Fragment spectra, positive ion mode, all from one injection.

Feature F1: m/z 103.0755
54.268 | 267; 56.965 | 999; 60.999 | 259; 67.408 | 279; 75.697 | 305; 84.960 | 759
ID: Ion C5H11O2+, likely [M+H]+ of C5H10O2; structure open. Much of the strong signal is not assigned to this ion. The spectrum may be mixed. Observed at 2.4 min. Collision energy 35.

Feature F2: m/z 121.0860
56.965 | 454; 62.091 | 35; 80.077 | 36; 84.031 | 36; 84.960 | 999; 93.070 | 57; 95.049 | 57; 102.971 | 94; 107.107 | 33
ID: The ion is C5H13O3+. Another ion of the same compound would help confirm this. Much of the strong signal is not assigned to this ion. The spectrum may be mixed. Observed at 2.4 min. Collision energy 35.

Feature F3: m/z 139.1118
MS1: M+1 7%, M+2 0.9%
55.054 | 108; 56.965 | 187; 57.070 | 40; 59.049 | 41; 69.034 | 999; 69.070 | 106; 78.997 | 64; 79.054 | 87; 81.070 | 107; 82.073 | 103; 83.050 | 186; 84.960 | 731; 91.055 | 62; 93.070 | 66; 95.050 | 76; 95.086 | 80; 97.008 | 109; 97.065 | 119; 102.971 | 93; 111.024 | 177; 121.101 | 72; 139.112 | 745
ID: Ion C9H15O+, likely [M+H]+ of C9H14O; structure open. Class: Organooxygen compounds. Observed at 2.4 min. Collision energy 35.
Ranked candidates for C9H14O [M+H]+: Isophorone, CC1=CC(=O)CC(C)(C)C1: 0.49 | 3,4,5-trimethylcyclohex-2-en-1-one, CC1=CC(=O)CC(C)C1C: 0.09 | 3,5-dimethylcyclohept-2-en-1-one, CC1=CC(=O)CCC(C)C1: 0.05 | 5-ethyl-3-methylcyclohex-2-en-1-one, CCC1CC(=O)C=C(C)C1: 0.05 | not listed: 0.32
Fragment ions: 55.054: C4H7+ (loss of C5H8O) | 59.049: C3H7O+ (loss of C6H8) | 69.034: C4H5O+ (loss of C5H10) | 69.070: C5H9+ (loss of C4H6O) | 79.054: C6H7+ (loss of C3H8O) | 81.070: C6H9+ (loss of C3H6O) | 83.050: C5H7O+ (loss of C4H8) | 91.055: C7H7+ (loss of C2H8O) | 93.070: C7H9+ (loss of C2H6O) | 95.050: C6H7O+ (loss of C3H8) | 95.086: C7H11+ (loss of C2H4O) | 97.065: C6H9O+ (loss of C3H6) | 121.101: C9H13+ (loss of H2O) | 139.112: C9H15O+ (precursor)

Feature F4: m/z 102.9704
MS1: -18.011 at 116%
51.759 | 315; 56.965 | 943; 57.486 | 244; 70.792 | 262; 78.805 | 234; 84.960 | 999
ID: Likely inorganic or metal-containing ion. Observed at 2.4 min. Collision energy 35.

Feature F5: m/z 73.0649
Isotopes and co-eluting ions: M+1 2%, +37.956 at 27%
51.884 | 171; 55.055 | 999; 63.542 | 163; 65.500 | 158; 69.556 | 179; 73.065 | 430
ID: Ion C4H9O+, likely [M+H]+ of C4H8O; structure open. Class: Organooxygen compounds. This scan alone may not settle the call. Observed at 2.4 min. Collision energy 35.
Ranked candidates for C4H8O [M+H]+: Butanone, CCC(C)=O: 0.42 | 2-methylpropanal, CC(C)C=O: 0.10 | not listed: 0.48
Fragment ions: 55.055: C4H7+ (loss of H2O) | 73.065: C4H9O+ (precursor)

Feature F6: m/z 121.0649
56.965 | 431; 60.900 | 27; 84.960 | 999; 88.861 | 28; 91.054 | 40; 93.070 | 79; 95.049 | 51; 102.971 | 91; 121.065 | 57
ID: Tentative composition C8H9O+. This spectrum alone may not be enough to confirm it. Much of the strong signal is not assigned to this ion. The spectrum may be mixed. Observed at 2.5 min. Collision energy 35.

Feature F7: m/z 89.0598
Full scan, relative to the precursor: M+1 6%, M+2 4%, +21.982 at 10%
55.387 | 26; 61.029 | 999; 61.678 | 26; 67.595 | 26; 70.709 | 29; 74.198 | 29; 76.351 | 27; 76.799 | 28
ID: Tentatively Ethyl acetate, CCOC(C)=O (C4H8O2, [M+H]+). This scan alone may not settle the call. Observed at 2.5 min. Collision energy 35.
Ranked candidates for C4H8O2 [M+H]+: Ethyl acetate, CCOC(C)=O: 0.54 | Isopropyl formate, CC(C)OC=O: 0.09 | not listed: 0.37
Fragment ions: 61.029: C2H5O2+ (loss of C2H4)

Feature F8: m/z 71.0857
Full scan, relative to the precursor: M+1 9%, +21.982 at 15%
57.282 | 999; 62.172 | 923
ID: The ion is C5H11+. May be an in-source fragment. Much of the strong signal is not assigned to this ion. Observed at 2.5 min. Collision energy 35.

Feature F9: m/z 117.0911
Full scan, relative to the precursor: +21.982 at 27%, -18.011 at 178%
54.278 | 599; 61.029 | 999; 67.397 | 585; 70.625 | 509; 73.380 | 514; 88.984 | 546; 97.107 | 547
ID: Ion C6H13O2+, likely [M+H]+ of C6H12O2; structure open. Much of the strong signal is not assigned to this ion. Observed at 2.5 min. Collision energy 35.

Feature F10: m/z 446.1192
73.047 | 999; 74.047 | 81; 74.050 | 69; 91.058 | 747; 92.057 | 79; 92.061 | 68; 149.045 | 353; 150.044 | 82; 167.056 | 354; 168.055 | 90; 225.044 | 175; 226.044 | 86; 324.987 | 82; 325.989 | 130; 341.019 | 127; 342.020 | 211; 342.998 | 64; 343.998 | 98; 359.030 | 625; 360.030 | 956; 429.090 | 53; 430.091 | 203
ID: Likely siloxane background ion. Observed at 2.5 min. Collision energy 35.

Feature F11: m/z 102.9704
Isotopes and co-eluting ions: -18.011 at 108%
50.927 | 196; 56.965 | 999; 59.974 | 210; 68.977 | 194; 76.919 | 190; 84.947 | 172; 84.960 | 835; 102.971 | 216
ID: Likely inorganic or metal-containing ion. This scan alone may not settle the call. Observed at 2.5 min. Collision energy 35.

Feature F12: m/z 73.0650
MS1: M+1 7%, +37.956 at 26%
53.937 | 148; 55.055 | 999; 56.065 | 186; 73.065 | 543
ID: Ion C4H9O+, likely [M+H]+ of C4H8O; structure open. Observed at 2.5 min. Collision energy 35.
Ranked candidates for C4H8O [M+H]+: 2-methylpropanal, CC(C)C=O: 0.37 | Butanone, CCC(C)=O: 0.17 | Butanal, CCCC=O: 0.10 | Cyclopropylmethanol, OCC1CC1: 0.03 | not listed: 0.33
Fragment ions: 55.055: C4H7+ (loss of H2O) | 73.065: C4H9O+ (precursor)

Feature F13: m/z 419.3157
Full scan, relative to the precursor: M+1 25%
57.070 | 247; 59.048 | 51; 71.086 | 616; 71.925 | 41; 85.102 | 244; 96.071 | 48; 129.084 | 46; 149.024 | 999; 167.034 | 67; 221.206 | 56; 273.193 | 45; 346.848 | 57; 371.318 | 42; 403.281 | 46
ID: Candidate ion formulas, none certain: C26H43O4+, score 0.89. Top candidate: [M+H]+ of C26H42O4. If C26H43O4+: assigned ions: 167.034 C8H7O4+, 149.024 C8H5O3+, 85.102 C6H13+, 71.086 C5H11+, 57.070 C4H9+. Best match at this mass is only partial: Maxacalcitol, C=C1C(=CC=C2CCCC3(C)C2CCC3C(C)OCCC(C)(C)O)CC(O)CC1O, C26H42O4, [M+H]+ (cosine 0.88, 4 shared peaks). Observed at 2.6 min. Collision energy 35.

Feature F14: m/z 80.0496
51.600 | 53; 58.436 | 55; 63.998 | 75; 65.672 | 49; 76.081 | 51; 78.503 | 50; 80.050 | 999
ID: The ion is C5H6N+. This scan alone may not settle the call. Observed at 2.6 min. Collision energy 35.

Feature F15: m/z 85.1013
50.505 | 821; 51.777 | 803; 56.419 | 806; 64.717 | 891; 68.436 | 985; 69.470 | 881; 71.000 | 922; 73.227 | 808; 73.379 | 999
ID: Tentative composition C6H13+. This scan alone may not settle the call. Much of the strong signal is not assigned to this ion. The spectrum may be mixed. Observed at 2.6 min. Collision energy 35.

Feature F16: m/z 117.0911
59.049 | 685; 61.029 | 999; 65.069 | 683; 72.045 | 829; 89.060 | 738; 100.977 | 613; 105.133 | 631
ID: The ion is C6H13O2+. Much of the strong signal is not assigned to this ion. The spectrum may be mixed. Observed at 2.6 min. Collision energy 35.

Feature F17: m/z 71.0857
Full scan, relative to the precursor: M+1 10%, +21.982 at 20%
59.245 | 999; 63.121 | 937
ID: Tentative composition C5H11+. May be an in-source fragment. Much of the strong signal is not assigned to this ion. Observed at 2.6 min. Collision energy 35.

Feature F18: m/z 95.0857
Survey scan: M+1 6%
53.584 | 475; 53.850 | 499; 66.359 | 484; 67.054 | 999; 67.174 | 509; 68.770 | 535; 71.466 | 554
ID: The ion is C7H11+. This scan alone may not settle the call. Much of the strong signal is not assigned to this ion. Observed at 2.6 min. Collision energy 35.

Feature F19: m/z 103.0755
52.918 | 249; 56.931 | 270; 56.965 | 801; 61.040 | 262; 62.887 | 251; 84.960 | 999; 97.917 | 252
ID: Tentative composition C5H11O2+. Much of the strong signal is not assigned to this ion. The spectrum may be mixed. Observed at 2.6 min. Collision energy 35.

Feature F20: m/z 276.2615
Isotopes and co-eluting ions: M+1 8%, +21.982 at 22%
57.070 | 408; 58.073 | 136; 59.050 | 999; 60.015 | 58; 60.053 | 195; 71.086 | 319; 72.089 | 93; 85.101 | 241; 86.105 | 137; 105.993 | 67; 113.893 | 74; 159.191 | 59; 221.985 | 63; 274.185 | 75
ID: Ion C16H35O3+, likely [M+H]+ of C16H34O3; structure open. What was isolated is the M+1 isotope of that ion. Observed at 2.6 min. Collision energy 35.

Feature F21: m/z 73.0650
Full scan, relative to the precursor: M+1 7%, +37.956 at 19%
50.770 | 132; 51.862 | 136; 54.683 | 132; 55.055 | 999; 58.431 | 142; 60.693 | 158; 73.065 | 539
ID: Ion C4H9O+, likely [M+H]+ of C4H8O; structure open. This scan alone may not settle the call. Observed at 2.6 min. Collision energy 35.
Ranked candidates for C4H8O [M+H]+: Butanone, CCC(C)=O: 0.42 | 2-methylpropanal, CC(C)C=O: 0.10 | not listed: 0.48
Fragment ions: 55.055: C4H7+ (loss of H2O) | 73.065: C4H9O+ (precursor)

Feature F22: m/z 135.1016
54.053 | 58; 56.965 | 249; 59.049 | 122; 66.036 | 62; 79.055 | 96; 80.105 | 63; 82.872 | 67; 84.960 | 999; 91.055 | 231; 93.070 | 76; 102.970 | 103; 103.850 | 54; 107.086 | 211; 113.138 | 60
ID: Tentative composition C6H15O3+. Much of the strong signal is not assigned to this ion. The spectrum may be mixed. Observed at 2.7 min. Collision energy 35.

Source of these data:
Organism or sample type: Vibrio cholerae
Instrument: Thermo Fusion Orbitrap
Strain: N16961 background
Method: rp pos
Material: bacterial cells
Sample: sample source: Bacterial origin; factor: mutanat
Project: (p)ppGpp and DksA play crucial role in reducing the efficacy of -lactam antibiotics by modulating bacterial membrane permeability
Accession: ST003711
